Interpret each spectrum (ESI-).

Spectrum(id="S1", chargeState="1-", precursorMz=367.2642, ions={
    177.1276: (100, "C12H17O-"),
    367.2626: (14, "precursor")
})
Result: [M-H]- of C25H36O2; best candidate, uncertain: 2,2'-Methylenebis(6-tert-butyl-4-ethylphenol), CCc1cc(Cc2cc(CC)cc(C(C)(C)C)c2O)c(O)c(C(C)(C)C)c1. Likely class: Benzene and substituted derivatives. Retention 670 s. CE 35.
Possible structures for C25H36O2 [M-H]- (probability): 2,2'-Methylenebis(6-tert-butyl-4-ethylphenol), CCc1cc(Cc2cc(CC)cc(C(C)(C)C)c2O)c(O)c(C(C)(C)C)c1: 53%; CCc1cc(C(C)(C)C)cc(Cc2cc(C(C)(C)C)cc(CC)c2O)c1O: 10%; CCc1ccc(O)c(Cc2c(O)ccc(CC)c2C(C)(C)C)c1C(C)(C)C: 6%; CCc1cc(O)c(Cc2c(O)cc(CC)cc2C(C)(C)C)c(C(C)(C)C)c1: 5%; CCc1cc(Cc2cc(CC)cc(C(C)CC)c2O)c(O)c(C(C)CC)c1: 3%; not listed: 23%

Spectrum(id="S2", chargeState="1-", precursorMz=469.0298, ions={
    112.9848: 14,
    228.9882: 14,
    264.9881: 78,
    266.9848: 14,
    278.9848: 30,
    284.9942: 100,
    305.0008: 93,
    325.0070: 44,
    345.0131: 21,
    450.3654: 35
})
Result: Likely metal adduct ion. The spectrum may be mixed. Retention 674 s. CE 35.

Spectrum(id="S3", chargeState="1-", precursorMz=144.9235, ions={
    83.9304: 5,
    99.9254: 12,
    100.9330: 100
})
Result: Likely inorganic or metal-containing ion. Retention 681 s. CE 35.

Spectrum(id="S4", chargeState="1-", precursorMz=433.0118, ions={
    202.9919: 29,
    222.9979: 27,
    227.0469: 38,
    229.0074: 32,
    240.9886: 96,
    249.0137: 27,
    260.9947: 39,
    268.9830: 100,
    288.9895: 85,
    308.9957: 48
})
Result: Likely metal adduct ion. Retention 686 s. CE 35.

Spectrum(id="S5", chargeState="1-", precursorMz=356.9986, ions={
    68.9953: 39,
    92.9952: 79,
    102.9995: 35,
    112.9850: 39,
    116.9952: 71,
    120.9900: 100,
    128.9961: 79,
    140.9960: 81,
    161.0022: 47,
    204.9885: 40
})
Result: Likely metal adduct ion. Retention 681 s. CE 35.

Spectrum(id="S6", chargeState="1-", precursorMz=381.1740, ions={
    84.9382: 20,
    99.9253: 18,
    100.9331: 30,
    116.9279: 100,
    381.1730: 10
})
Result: Reads as chromium adduct ion (CrC18H33O5-). Retention 686 s. CE 35.

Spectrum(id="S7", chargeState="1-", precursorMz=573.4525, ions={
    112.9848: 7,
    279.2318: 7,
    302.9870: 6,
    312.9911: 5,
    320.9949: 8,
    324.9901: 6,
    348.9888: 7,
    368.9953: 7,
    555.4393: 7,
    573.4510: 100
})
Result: Tentative composition C36H61O5-. This scan alone may not settle the call. Retention 677 s. CE 35.

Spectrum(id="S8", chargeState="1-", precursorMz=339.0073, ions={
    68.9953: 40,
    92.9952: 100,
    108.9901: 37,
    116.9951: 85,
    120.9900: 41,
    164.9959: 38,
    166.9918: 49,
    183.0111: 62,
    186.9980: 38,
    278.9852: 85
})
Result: Losses from the precursor: C2H4O2 to 278.9852. Retention 692 s. CE 35.

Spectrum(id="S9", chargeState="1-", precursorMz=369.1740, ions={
    96.9595: (100, "HO4S-"),
    100.9330: 4,
    116.9279: 12,
    178.9919: 4,
    216.9885: 4,
    244.9835: 5,
    264.9895: 4,
    369.1731: (33, "precursor")
})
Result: Tentatively epiandrosterone sulfate, CC12CCC3C(CCC4CC(OS(=O)(=O)O)CCC43C)C1CCC2=O or a related isomer (C19H30O5S, [M-H]-). Likely class: Steroids and steroid derivatives. Retention 699 s. CE 35.
Possible structures for C19H30O5S [M-H]- (probability): epiandrosterone sulfate, CC12CCC3C(CCC4CC(OS(=O)(=O)O)CCC43C)C1CCC2=O: 48%; 4-androsten-3beta,17beta-diol 17-sulfate, CC12CCC(O)C=C1CCC1C2CCC2(C)C(OS(=O)(=O)O)CCC12: 7%; CC12CCCCC1=CCC1C2CCC2(C(O)OS(=O)(=O)O)CCCC12: 5%; not listed: 40%

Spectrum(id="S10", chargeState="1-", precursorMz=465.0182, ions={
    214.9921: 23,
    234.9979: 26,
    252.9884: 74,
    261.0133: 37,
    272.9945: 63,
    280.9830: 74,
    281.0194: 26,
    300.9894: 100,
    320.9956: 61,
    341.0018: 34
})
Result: Tentative formulas, best first: C17H13N4O8S2- 0.35. The spectrum may be mixed. Retention 682 s. CE 35.

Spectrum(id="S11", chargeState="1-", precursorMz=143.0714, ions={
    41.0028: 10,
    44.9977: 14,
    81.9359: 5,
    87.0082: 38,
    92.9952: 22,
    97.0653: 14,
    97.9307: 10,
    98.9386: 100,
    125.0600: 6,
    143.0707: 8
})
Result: Ion formula C7H11O3-; adduct and structure open. Some main peaks are unassigned, so the spectrum may be mixed. Retention 699 s. CE 35.

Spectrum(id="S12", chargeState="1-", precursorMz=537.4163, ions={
    83.0499: (4, "C5H7O-"),
    115.0396: (8, "C5H7O3-"),
    279.2318: (3, "C18H31O2-"),
    315.2687: 8,
    333.2792: 23,
    352.9817: 4,
    475.4146: (14, "C31H55O3-"),
    493.4251: (4, "C31H57O4-"),
    519.4041: (19, "C32H55O5-"),
    537.4147: (100, "precursor")
})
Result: C32H57O6-; most likely C32H58O6 as [M-H]-. No structure assigned. Likely class: Fatty Acyls. Retention 674 s. CE 35.

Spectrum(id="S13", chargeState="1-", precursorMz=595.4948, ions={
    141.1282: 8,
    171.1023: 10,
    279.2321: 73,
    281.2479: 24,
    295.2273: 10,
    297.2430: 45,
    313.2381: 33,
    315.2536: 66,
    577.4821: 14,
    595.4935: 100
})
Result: Ion formula C36H67O6-; adduct and structure open. Retention 724 s. CE 35.

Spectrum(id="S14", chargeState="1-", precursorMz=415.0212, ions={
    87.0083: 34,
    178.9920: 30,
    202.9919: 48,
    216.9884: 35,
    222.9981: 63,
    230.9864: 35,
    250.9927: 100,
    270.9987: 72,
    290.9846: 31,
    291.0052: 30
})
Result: Not annotated. The spectrum may be mixed. Retention 671 s. CE 35.

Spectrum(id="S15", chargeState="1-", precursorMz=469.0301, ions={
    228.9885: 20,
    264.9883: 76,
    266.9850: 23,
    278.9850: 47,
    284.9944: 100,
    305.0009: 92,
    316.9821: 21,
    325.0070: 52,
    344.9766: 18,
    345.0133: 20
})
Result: Likely metal adduct ion. The spectrum may be mixed. Retention 716 s. CE 35.

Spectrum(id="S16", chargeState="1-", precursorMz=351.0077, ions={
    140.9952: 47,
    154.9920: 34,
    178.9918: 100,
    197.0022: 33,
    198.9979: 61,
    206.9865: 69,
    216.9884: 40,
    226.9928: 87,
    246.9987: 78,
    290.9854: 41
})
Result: Losses from the precursor: C2H4O2 to 290.9854. Retention 679 s. CE 35.

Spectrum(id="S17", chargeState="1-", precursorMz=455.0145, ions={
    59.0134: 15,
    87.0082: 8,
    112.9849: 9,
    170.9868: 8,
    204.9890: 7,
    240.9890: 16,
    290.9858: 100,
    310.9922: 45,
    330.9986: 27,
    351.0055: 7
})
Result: No annotation. Retention 686 s. CE 35.

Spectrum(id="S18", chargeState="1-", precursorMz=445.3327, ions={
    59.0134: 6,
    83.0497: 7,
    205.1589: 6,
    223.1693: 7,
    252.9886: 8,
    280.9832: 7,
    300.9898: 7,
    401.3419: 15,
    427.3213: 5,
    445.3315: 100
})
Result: Tentative composition C28H45O4-. This scan alone may not settle the call. Retention 669 s. CE 35.

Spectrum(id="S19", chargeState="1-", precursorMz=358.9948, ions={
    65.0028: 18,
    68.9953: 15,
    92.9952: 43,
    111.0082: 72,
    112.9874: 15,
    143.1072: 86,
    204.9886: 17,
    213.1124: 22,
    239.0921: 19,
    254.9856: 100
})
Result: Likely metal adduct ion. This scan alone may not settle the call. The spectrum may be mixed. Retention 685 s. CE 35.

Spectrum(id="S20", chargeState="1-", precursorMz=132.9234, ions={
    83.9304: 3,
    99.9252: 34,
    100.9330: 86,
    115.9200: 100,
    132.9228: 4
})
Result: Likely inorganic or metal-containing ion. Retention 687 s. CE 35.

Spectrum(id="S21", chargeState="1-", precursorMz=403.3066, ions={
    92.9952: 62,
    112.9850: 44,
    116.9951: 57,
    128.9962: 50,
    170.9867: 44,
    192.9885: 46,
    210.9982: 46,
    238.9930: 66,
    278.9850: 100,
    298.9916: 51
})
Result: Not annotated. The spectrum may be mixed. Retention 700 s. CE 35.

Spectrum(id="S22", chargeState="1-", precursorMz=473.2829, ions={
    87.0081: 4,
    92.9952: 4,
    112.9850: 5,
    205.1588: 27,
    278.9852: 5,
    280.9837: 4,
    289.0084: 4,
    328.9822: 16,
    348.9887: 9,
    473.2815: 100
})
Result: Tentative composition C28H42O4P-. This spectrum alone may not be enough to confirm it. The spectrum may be mixed. Retention 692 s. CE 35.

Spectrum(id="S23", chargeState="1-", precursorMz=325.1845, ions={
    68.9953: 8,
    92.9952: 8,
    94.9944: 4,
    146.9868: 5,
    170.0035: 5,
    170.9868: 4,
    178.9921: 4,
    183.0112: (100, "C8H7O3S-"),
    264.9889: 4,
    325.1831: (70, "precursor")
})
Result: C18H29O3S-; most likely C18H30O3S as [M-H]-. No structure assigned. Likely class: Benzene and substituted derivatives. This scan alone may not settle the call. Retention 717 s. CE 35.
Possible structures for C18H30O3S [M-H]- (probability): Dodecylbenzenesulfonic acid, CCCCCCCCCCCCc1ccc(S(=O)(=O)O)cc1: 23%; 4-dodecan-3-ylbenzenesulfonic acid, CCCCCCCCCC(CC)c1ccc(S(=O)(=O)O)cc1: 8%; not listed: 69%

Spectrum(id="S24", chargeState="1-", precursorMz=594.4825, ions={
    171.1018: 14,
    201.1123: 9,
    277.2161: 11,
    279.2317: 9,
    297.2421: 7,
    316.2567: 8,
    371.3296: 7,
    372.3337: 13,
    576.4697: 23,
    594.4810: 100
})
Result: Ion formula C36H65O6-; adduct and structure open. What was isolated is the M+1 isotope of that ion. Retention 708 s. CE 35.

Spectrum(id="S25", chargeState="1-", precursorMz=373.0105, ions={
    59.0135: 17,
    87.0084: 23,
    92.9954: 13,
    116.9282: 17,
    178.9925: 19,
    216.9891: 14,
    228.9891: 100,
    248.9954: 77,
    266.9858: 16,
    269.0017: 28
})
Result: Tentative formulas, best first: C16H9ClF3O5- 0.19. Retention 687 s. CE 35.

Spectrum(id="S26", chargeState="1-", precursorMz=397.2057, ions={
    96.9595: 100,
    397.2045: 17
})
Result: Tentative formulas, best first: C21H33O5S- 0.18. The spectrum may be mixed. Retention 677 s. CE 35.

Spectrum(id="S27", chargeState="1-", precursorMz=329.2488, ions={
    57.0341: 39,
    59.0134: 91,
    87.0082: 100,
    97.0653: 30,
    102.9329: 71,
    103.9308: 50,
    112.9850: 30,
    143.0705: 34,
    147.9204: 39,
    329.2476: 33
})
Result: Tentative composition C22H33O2-. Some main peaks are unassigned, so the spectrum may be mixed. The spectrum may be mixed. Retention 667 s. CE 35.

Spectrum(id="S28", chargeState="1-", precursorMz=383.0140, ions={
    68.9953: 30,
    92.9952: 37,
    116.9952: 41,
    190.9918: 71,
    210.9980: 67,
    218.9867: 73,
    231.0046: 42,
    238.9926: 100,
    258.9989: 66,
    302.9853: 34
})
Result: Unknown. The spectrum may be mixed. Retention 669 s. CE 35.

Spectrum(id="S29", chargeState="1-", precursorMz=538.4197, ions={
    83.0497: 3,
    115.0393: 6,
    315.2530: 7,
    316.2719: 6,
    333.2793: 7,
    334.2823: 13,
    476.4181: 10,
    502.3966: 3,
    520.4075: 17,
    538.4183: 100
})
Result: Ion formula C32H57O6-; adduct and structure open. What was isolated is the M+1 isotope of that ion. Retention 674 s. CE 35.

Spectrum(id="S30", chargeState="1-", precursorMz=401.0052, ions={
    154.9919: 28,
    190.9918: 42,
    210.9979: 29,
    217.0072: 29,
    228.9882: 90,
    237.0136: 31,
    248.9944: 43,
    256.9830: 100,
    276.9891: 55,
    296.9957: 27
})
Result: No confident match or formula. The spectrum may be mixed. Retention 685 s. CE 35.

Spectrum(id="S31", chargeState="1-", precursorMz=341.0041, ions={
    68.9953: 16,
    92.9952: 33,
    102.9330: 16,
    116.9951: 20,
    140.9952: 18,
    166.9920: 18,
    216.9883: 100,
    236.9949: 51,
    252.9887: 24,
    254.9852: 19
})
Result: Unknown. Retention 691 s. CE 35.

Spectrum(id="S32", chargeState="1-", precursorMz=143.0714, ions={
    41.0028: (19, "C2HO-"),
    44.9977: (36, "CHO2-"),
    78.9996: 9,
    87.0082: (70, "C3H3O3-"),
    92.9952: 20,
    97.0654: (28, "C6H9O-"),
    97.9308: 12,
    98.9386: 100,
    125.0601: (11, "C7H9O2-"),
    143.0706: (15, "precursor")
})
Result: Ion formula C7H11O3-; adduct and structure open. Retention 665 s. CE 35.

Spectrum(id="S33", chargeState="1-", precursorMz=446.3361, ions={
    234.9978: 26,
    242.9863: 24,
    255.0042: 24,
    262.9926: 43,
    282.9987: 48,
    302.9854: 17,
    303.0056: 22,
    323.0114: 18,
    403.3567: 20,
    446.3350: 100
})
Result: Tentative composition C28H45O4-. What was isolated is the M+1 isotope of that ion. The spectrum may be mixed. Retention 669 s. CE 35.

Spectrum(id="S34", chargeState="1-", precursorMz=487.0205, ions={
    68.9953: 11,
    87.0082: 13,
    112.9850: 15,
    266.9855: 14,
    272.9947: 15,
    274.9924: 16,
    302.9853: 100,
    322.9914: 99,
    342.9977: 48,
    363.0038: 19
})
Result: No confident match or formula. Retention 687 s. CE 35.

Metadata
Source: Homo sapiens
Mass spectrometer: Thermo Orbitrap Fusion Lumos Tribrid
Study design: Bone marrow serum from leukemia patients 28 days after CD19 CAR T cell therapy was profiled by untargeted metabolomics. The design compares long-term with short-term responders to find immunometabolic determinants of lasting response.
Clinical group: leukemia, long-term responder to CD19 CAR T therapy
Method: reversed-phase negative
Treatment: CD19 CAR T cell therapy
Material: bone marrow serum
Time: day 28 after CAR T infusion
Dataset: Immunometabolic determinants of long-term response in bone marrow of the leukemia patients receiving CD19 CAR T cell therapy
